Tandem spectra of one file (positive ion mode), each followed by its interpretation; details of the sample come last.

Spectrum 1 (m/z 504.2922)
164.1050 = 15 C10H14NO+ | 194.1164 = 8 C11H16NO2+ | 212.1270 = 49 C11H18NO3+ | 213.1284 = 7 | 227.1714 = 6 | 230.1378 = 100 C11H20NO4+ |
231.1417 = 14 | 248.1481 = 38 C11H22NO5+ | 253.0815 = 17 C11H13N2O5+ | 277.1915 = 47 | 278.1958 = 7 | 281.0939 = 7 |
305.1861 = 23 | 307.2007 = 14 C17H27N2O3+ loss of C6H15NO6 | 325.2113 = 37 C17H29N2O4+ loss of C6H13NO5 | 326.2118 = 6 | 335.1951 = 10 | 343.2240 = 15 |
353.2075 = 9 C18H29N2O5+ loss of C5H13NO4 | 420.2527 = 15 | 421.2543 = 7 | 502.2145 = 7
What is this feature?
C23H42N3O9+; most likely C23H41N3O9 as [M+H]+. No structure assigned. (p = 0.78). tR 196 s.
Possible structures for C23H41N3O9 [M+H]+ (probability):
- CC(C)CC(NCC(=O)C(O)C(O)C(O)CO)C(=O)NC(CC(C)C)C(=O)N1CCCC1C(=O)O (in silico) (0.12)
- none of these (0.88)

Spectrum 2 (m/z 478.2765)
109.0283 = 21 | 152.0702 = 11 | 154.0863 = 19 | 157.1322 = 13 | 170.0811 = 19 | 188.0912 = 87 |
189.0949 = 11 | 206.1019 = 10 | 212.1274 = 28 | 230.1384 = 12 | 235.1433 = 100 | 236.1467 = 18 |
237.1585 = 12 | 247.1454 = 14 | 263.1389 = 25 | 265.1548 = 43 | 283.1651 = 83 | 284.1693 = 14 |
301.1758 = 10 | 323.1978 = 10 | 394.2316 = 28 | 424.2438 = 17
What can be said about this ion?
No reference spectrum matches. No confident formula. Losses from the precursor: 3 H2O to 424.2438. tR 204 s.

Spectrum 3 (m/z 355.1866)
97.0294 = 6 | 109.0266 = 20 C6H5O2+ | 127.0358 = 5 | 139.0852 = 19 C7H11N2O+ | 166.1192 = 8 | 167.0820 = 10 C8H11N2O2+ loss of C9H16O4 |
191.0305 = 7 C5H7N2O6+ loss of C12H20 | 194.1181 = 38 C11H16NO2+ loss of C6H11NO4 | 211.1431 = 66 C11H19N2O2+ loss of C6H8O4 | 212.1282 = 100 C11H18NO3+ loss of C6H9NO3 | 213.1308 = 17 | 223.1436 = 7 C12H19N2O2+ loss of C5H8O4 |
229.0936 = 8 | 230.1372 = 5 C11H20NO4+ loss of C6H7NO2 | 265.0721 = 6 | 293.0624 = 16 | 309.1808 = 48 C16H25N2O4+ loss of CH2O2 | 310.1827 = 5 |
319.1663 = 20 C17H23N2O4+ loss of 2 H2O | 353.0850 = 25 | 353.1648 = 5 | 355.1877 = 14 precursor
What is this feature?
C17H27N2O6+; most likely C17H26N2O6 as [M+H]+. No structure assigned. (p = 0.74). tR 204 s.
Possible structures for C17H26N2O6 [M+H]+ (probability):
- CC(C)CC1C(=O)N2CCCC2C2(O)OC(C(=O)O)(C(C)C)C(=O)N12 (0.21)
- none of these (0.79)

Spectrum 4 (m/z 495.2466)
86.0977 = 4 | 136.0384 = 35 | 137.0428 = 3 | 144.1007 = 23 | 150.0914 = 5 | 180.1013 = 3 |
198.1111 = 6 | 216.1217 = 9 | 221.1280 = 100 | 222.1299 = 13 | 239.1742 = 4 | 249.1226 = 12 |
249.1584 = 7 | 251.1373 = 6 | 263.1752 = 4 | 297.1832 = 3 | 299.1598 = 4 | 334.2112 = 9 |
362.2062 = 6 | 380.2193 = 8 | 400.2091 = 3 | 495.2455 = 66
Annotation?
Best ion formula, uncertain: C22H39O12+. This scan alone may not settle the call. Some main peaks are unassigned, so the spectrum may be mixed. tR 205 s.

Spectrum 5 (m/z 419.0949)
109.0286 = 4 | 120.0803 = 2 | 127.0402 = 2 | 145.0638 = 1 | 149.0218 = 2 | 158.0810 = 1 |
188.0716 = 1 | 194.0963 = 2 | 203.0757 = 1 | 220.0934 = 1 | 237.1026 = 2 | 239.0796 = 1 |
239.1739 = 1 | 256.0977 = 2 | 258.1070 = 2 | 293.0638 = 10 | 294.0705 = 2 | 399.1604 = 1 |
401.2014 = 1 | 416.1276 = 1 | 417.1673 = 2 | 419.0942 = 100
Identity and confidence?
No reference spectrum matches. No confident formula. Fragments with one fitting formula: 120.0803 C8H10N+, 109.0286 C6H5O2+. tR 210 s.

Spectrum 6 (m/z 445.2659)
109.0293 = 3 C6H5O2+ | 112.0873 = 4 C5H10N3+ | 115.0861 = 3 C5H11N2O+ | 116.0701 = 10 C5H10NO2+ | 120.0802 = 4 C8H10N+ | 130.0979 = 4 |
131.0483 = 4 C9H7O+ | 147.1138 = 4 | 158.0910 = 17 C6H12N3O2+ | 159.0917 = 3 | 175.1177 = 23 C6H15N4O2+ | 189.1262 = 3 C13H17O+ |
199.1110 = 5 C14H15O+ | 217.1250 = 7 | 297.1588 = 4 C18H21N2O2+ loss of C2H16N2O5 | 311.1729 = 3 C19H23N2O2+ loss of CH14N2O5 | 358.1832 = 3 C17H28NO7+ loss of C3H9N3 | 383.2682 = 7 |
392.2169 = 3 C20H30N3O5+ loss of 2 H2O + NH3 | 427.2530 = 5 C20H35N4O6+ loss of H2O | 443.1800 = 3 | 445.2663 = 100 precursor
Annotation?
C20H37N4O7+; most likely C20H36N4O7 as [M+H]+. No structure assigned. This scan alone may not settle the call. (p = 0.91). tR 212 s.
Possible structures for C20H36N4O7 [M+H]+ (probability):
- CC(C)CC(NC(=O)C(CC(=O)O)NC(=O)C(NC(=O)C(N)C(C)C)C(C)C)C(=O)O (in silico) (0.15)
- CCC(C)C(NC(=O)C(CC(=O)O)NC(=O)C(NC(=O)C(N)C(C)C)C(C)C)C(=O)O (in silico) (0.04)
- none of these (0.81)

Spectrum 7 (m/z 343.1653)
72.0807 = 36 C4H10N+ | 86.0959 = 97 C5H12N+ | 96.0438 = 31 C5H6NO+ | 98.0594 = 30 C5H8NO+ | 103.0546 = 20 C8H7+ | 105.0684 = 26 C8H9+ |
116.0692 = 38 C5H10NO2+ | 131.0479 = 28 C9H7O+ | 137.0586 = 21 C8H9O2+ | 163.0735 = 13 C10H11O2+ loss of C9H12N2O2 | 174.1266 = 19 C12H16N+ loss of C7H7NO4 | 183.1483 = 18 |
185.1636 = 100 | 186.1663 = 13 | 195.0922 = 35 C13H11N2+ loss of C6H12O4 | 197.1299 = 17 C15H17+ loss of C4H6N2O4 | 202.1241 = 13 | 220.1301 = 13 |
229.1553 = 12 | 245.1817 = 14 | 311.1268 = 9 | 343.1646 = 70 precursor
Identity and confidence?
Best ion formula, uncertain: C19H23N2O4+. (p = 0.61). tR 215 s.

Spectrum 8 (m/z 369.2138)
86.0949 = 3 C5H12N+ | 109.0283 = 3 C6H5O2+ | 123.1160 = 3 C9H15+ | 140.0338 = 4 C6H6NO3+ | 149.0953 = 3 C10H13O+ | 152.0685 = 3 C8H10NO2+ |
173.1266 = 3 C8H17N2O2+ loss of C14H12O | 177.0905 = 10 C11H13O2+ loss of C11H16N2O | 178.0806 = 3 | 189.0544 = 3 C11H9O3+ loss of C11H20N2 | 194.1168 = 29 C11H16NO2+ loss of C11H13NO | 195.1191 = 3 |
220.1323 = 11 C13H18NO2+ loss of C9H11NO | 246.1483 = 30 C15H20NO2+ loss of C7H9NO | 247.1510 = 7 | 264.1587 = 16 C15H22NO3+ loss of C7H7N | 265.1612 = 3 | 291.1714 = 8 |
292.1556 = 6 | 310.1640 = 12 | 327.1895 = 5 | 369.2140 = 100 precursor
Best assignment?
Best ion formula, uncertain: C22H29N2O3+. This scan alone may not settle the call. (p = 0.58). tR 222 s.

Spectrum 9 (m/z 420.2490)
70.0664 = 5 | 86.0955 = 7 C5H12N+ | 96.0437 = 17 C5H6NO+ | 97.0654 = 4 C6H9O+ | 116.0714 = 21 C5H10NO2+ | 126.0885 = 8 |
182.1541 = 26 C11H20NO+ | 209.1295 = 21 | 213.0541 = 7 C13H9O3+ | 222.0764 = 5 C11H12NO4+ loss of C11H22N2O | 241.0493 = 47 | 242.0538 = 6 |
243.0644 = 9 | 255.1349 = 13 | 261.0746 = 7 C14H13O5+ loss of C8H21N3 | 274.1040 = 8 C15H16NO4+ loss of C7H18N2O | 277.1911 = 100 C16H25N2O2+ loss of C6H9NO3 | 278.1934 = 17 |
315.1310 = 6 | 325.2102 = 5 C17H29N2O4+ loss of C5H5NO | 358.0952 = 6 | 420.2487 = 40 precursor
Best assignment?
Best ion formula, uncertain: C22H34N3O5+. Class: Carboxylic acids and derivatives. (p = 0.79). tR 240 s.

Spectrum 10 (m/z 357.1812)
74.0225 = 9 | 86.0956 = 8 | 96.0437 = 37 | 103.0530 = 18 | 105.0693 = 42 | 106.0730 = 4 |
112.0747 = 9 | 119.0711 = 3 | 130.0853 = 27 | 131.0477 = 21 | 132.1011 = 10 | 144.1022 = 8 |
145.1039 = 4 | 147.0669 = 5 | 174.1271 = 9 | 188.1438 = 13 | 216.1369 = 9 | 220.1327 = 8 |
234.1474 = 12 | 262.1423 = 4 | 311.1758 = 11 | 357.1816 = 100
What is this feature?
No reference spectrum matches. Formula candidates: C20H25N2O4+ (97% of fragment height). Top candidate: [M+H]+ of C20H24N2O4. Under C20H25N2O4+: fragment formulas: 311.1758 C19H23N2O2+, 262.1423 C15H20NO3+, 234.1474 C14H20NO2+, 220.1327 C13H18NO2+, 216.1369 C14H18NO+, 188.1438 C13H18N+, 174.1271 C12H16N+, 144.1022 C7H14NO2+, 132.1011 C6H14NO2+, 131.0477 C9H7O+, 130.0853 C6H12NO2+, 119.0711 C5H11O3+, 112.0747 C6H10NO+, 105.0693 C8H9+, 103.0530 C8H7+, 96.0437 C5H6NO+, 86.0956 C5H12N+, 74.0225 C2H4NO2+. Losses from the precursor: CH2O2 to 311.1758. tR 244 s.

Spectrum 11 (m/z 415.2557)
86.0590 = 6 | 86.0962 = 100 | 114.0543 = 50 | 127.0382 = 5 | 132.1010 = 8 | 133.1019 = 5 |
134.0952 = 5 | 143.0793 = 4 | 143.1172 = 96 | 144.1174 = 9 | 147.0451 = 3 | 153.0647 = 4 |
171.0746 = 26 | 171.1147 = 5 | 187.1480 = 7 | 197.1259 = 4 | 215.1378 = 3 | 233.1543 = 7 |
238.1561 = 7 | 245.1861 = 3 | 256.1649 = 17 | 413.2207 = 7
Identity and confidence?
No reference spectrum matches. No confident formula. Fragments with one fitting formula: 114.0543 C5H8NO2+, 86.0962 C5H12N+, 86.0590 C4H8NO+. tR 249 s.

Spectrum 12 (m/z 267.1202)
91.0541 = 10 C7H7+ loss of C5H13NaO5 | 109.0288 = 6 C6H5O2+ loss of C6H15NaO3 | 115.0552 = 10 | 117.0694 = 8 C9H9+ loss of C3H11NaO5 | 119.0482 = 9 C8H7O+ loss of C4H13NaO4 | 119.0723 = 6 |
131.0022 = 7 | 133.0618 = 16 C7H10NaO+ loss of C5H10O4 | 134.0953 = 6 | 135.0793 = 100 C9H11O+ loss of C3H9NaO4 | 136.0808 = 12 | 161.0614 = 10 |
163.0358 = 8 C7H8NaO3+ loss of C5H12O2 | 163.0743 = 90 C10H11O2+ loss of C2H9NaO3 | 179.0718 = 8 | 185.0711 = 8 | 189.0492 = 11 | 206.0848 = 18 |
207.0677 = 9 | 241.1337 = 12 | 247.0897 = 10 | 265.0946 = 18
Best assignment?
C12H20NaO5+; most likely C12H20O5 as [M+Na]+. No structure assigned. This scan alone may not settle the call. (p = 0.85). tR 250 s.

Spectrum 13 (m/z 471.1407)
102.0902 = 5 C5H12NO+ | 109.0269 = 4 C6H5O2+ | 247.0864 = 72 C16H11N2O+ | 248.0888 = 13 | 263.0824 = 17 | 281.0924 = 7 |
285.1011 = 6 C19H13N2O+ loss of C4H10O8 | 291.0760 = 100 C17H11N2O3+ loss of C6H12O6 | 292.0775 = 19 | 293.0830 = 5 | 309.0875 = 20 C17H13N2O4+ loss of C6H10O5 | 310.0898 = 7 |
313.0935 = 4 | 363.0953 = 5 C20H15N2O5+ loss of C3H8O4 | 399.1016 = 4 | 417.1092 = 11 C23H17N2O6+ loss of 3 H2O | 435.1164 = 10 C23H19N2O7+ loss of 2 H2O | 436.1228 = 6 |
453.1342 = 7 | 469.2030 = 4 | 469.2451 = 4 | 469.3262 = 4
Identity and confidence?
C23H23N2O9+; most likely C23H22N2O9 as [M+H]+. No structure assigned. (p = 0.78). tR 255 s.

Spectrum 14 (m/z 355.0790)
98.9731 = 3 | 109.0257 = 4 C4H6NaO2+ | 119.0481 = 5 C8H7O+ | 125.0218 = 3 C6H5O3+ | 133.0993 = 4 | 135.0813 = 3 |
149.0206 = 21 C6H6NaO3+ | 154.9977 = 3 | 163.0748 = 3 C10H11O2+ loss of C7H5NaO5 | 168.0747 = 3 | 182.9930 = 3 | 185.0566 = 21 C10H10NaO2+ loss of C7H6O5 |
201.0077 = 4 | 210.1608 = 5 | 311.0853 = 6 C16H16NaO5+ loss of CO2 | 355.0787 = 100 precursor
Best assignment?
Best ion formula, uncertain: C17H16NaO7+. (p = 0.72). tR 267 s.

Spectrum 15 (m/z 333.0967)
81.0330 = 3 | 91.0538 = 2 | 105.0335 = 3 | 109.0276 = 29 C6H5O2+ | 119.0488 = 6 C8H7O+ | 121.0634 = 3 |
135.0795 = 96 C9H11O+ loss of C8H6O6 | 136.0823 = 6 | 147.0439 = 4 C9H7O2+ loss of C8H10O5 | 148.0485 = 3 | 149.0587 = 11 C9H9O2+ loss of C8H8O5 | 161.0602 = 3 |
163.0745 = 100 C10H11O2+ loss of C7H6O5 | 164.0778 = 9 | 189.0534 = 14 C11H9O3+ loss of C6H8O4 | 190.0571 = 2 | 207.0652 = 8 C11H11O4+ loss of C6H6O3 | 215.0700 = 2 |
229.0839 = 3 | 241.0862 = 3 | 245.0781 = 3 | 285.0790 = 2
What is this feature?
C17H17O7+; most likely C17H16O7 as [M+H]+. No structure assigned. (p = 0.76). tR 268 s.

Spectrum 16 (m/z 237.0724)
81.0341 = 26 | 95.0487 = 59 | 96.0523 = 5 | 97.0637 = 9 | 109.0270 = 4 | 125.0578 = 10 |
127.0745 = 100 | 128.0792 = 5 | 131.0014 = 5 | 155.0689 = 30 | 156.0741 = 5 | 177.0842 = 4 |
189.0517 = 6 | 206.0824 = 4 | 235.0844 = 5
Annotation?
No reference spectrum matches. No confident formula. Fragments with one fitting formula: 81.0341 C5H5O+. tR 275 s.

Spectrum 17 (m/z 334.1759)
95.0514 = 3 | 105.0330 = 12 C7H5O+ | 123.1167 = 2 | 133.0654 = 6 C9H9O+ | 149.0590 = 43 C9H9O2+ loss of C8H15N3O2 | 150.0613 = 3 |
161.0576 = 7 | 163.0724 = 2 | 189.0536 = 4 C11H9O3+ loss of C6H15N3O | 217.0835 = 11 | 218.0856 = 3 | 288.1073 = 2 |
288.1705 = 100 C16H22N3O2+ loss of CH2O2 | 289.1714 = 15 | 334.1741 = 6 precursor
What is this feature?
Best ion formula, uncertain: C17H24N3O4+. (p = 0.62). tR 277 s.
Possible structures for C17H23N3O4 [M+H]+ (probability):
- CC(C)C(NC(=O)N1CC2CC(C1)c1cccc(=O)n1C2)C(=O)O (0.13)
- none of these (0.87)

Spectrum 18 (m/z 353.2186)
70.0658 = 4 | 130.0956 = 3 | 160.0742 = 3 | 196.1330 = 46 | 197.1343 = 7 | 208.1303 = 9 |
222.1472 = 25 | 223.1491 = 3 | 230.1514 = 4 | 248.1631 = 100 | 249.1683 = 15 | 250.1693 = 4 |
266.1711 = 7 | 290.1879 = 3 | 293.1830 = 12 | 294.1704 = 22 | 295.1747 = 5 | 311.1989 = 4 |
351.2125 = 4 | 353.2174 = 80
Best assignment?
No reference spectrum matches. Formula candidates: C17H29N4O4+ (80% of fragment height). tR 297 s.

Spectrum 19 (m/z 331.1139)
105.0331 = 32 C7H5O+ | 131.0027 = 6 | 149.0596 = 100 C9H9O2+ loss of C7H11NaO4 | 150.0622 = 15 | 271.0803 = 4
Identity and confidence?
C16H20NaO6+; most likely C16H20O6 as [M+Na]+. No structure assigned. (p = 0.84). tR 323 s.
Possible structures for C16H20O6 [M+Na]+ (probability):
- 2-[2-(2-prop-2-enoyloxyethoxy)ethoxy]ethyl benzoate, C=CC(=O)OCCOCCOCCOC(=O)c1ccccc1 (0.09)
- CCOC(=O)CC1(C2(c3ccccc3)OCCO2)OCCO1 (0.08)
- none of these (0.83)

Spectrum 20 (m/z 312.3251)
105.0311 = 9 | 149.0126 = 5 | 149.0580 = 37 | 157.0072 = 4 | 177.0081 = 6 | 177.0446 = 3 |
294.3148 = 61 C20H40N+ loss of H2O | 295.3212 = 8 | 312.3254 = 100 precursor
Annotation?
Best ion formula, uncertain: C20H42NO+. (p = 0.84). tR 450 s.

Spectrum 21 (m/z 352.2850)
124.0379 = 100 C6H6NO2+ | 126.0463 = 4 | 138.0507 = 4 | 142.0490 = 38 C6H8NO3+ | 143.0529 = 4 | 151.0952 = 4 |
334.2732 = 6 C21H36NO2+ loss of H2O | 352.2835 = 79 precursor
Identity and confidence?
Best ion formula, uncertain: C21H38NO3+. (p = 0.69). tR 491 s.
Possible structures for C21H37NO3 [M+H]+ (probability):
- dodecyl 2-methylidene-3-(propan-2-ylcarbamoyl)but-3-enoate, C=C(C(=C)C(=O)OCCCCCCCCCCCC)C(=O)NC(C)C (0.11)
- none of these (0.89)

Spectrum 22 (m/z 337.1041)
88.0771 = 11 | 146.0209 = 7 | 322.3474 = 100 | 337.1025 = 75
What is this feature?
Best ion formula, uncertain: C18H18NaO5+. Some main peaks are unassigned, so the spectrum may be mixed. tR 492 s.

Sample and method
Source given for the study: food metagenome
Instrument: maXis
Setting: liquid
Method: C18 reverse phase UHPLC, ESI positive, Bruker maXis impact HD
Material: Vinegar
Extract: ethanol-water (9:1)
Food category: food_source_plant
Dataset: GFOP - Food - Beverage - Data set 1
MassIVE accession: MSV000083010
